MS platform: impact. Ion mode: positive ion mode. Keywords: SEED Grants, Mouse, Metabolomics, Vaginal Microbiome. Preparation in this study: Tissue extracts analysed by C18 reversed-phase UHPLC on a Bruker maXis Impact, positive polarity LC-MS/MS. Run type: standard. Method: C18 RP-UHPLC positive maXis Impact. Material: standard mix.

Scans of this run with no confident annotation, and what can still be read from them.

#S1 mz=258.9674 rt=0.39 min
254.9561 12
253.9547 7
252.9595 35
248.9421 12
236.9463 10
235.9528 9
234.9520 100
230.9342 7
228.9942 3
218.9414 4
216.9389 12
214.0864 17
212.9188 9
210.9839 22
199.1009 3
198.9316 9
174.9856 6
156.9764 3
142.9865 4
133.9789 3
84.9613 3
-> Reads as inorganic or metal-containing ion. Confidence 0.80.

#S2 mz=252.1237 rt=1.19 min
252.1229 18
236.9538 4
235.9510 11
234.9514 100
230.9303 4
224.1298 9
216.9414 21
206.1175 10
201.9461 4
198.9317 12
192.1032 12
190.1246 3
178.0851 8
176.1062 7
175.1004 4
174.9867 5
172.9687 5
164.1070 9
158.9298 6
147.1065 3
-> Best ion formula, uncertain: C13H18NO4+. This spectrum alone may not be enough to confirm it. Much of the strong signal is not assigned to this ion.

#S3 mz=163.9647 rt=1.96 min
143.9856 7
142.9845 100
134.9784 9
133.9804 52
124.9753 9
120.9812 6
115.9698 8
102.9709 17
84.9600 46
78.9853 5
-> Reads as inorganic or metal-containing ion. Confidence 0.80.

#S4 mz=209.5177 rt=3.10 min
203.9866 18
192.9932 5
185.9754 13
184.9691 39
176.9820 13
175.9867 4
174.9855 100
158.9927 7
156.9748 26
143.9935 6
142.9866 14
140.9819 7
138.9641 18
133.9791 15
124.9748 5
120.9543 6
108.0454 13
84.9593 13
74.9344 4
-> Reads as inorganic or metal-containing ion. Confidence 0.80.

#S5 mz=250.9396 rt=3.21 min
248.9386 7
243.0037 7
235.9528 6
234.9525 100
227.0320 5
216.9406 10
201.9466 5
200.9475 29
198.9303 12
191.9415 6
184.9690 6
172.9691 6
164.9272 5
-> Reads as inorganic or metal-containing ion. Confidence 0.80.

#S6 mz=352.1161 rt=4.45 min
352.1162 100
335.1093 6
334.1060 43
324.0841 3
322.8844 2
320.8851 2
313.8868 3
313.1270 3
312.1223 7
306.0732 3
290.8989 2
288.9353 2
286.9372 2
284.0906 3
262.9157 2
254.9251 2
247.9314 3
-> Ion C18H19NNaO5+, likely [M+Na]+ of C18H19NO5; structure open. This ion alone may not settle the call. Confidence 0.90.
Annotated peaks: 306.0732: C16H13NNaO4+ (loss of C2H6O) | 324.0841: C16H15NNaO5+ (loss of C2H4) | 334.1060: C18H17NNaO4+ (loss of H2O) | 352.1162: C18H19NNaO5+ (precursor)

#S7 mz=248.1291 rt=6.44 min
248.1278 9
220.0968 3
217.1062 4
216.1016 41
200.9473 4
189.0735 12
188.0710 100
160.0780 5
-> Ion C14H18NO3+, likely [M+H]+ of C14H17NO3; structure open. Confidence 0.88.
Annotated peaks: 188.0710: C11H10NO2+ (loss of C3H8O) | 216.1016: C13H14NO2+ (loss of CH4O) | 248.1278: C14H18NO3+ (precursor)
